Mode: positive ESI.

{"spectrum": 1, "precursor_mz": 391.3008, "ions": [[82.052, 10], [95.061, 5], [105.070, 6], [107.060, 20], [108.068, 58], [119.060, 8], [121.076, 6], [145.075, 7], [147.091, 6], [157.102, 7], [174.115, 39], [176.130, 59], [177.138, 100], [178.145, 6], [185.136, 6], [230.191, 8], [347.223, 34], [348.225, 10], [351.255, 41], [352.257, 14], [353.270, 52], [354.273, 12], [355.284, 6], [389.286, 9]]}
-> By mass alone: 157.102 C12H13+, 119.060 C7H7N2+, 105.070 C8H9+, 95.061 C5H7N2+. Retention 547 s.

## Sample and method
Organism: Spongionella (sponge)
Preparation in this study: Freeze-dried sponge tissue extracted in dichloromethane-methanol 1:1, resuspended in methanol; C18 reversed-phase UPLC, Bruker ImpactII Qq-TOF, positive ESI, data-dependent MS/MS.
This injection: setting: Solomon Islands; method: C18 reversed phase, positive ESI, Bruker ImpactII Qq-TOF; extract: dichloromethane-methanol (1:1); material: frozen sponge tissue
Data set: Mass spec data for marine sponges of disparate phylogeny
Keywords: Marine sponge, Natural products
Repository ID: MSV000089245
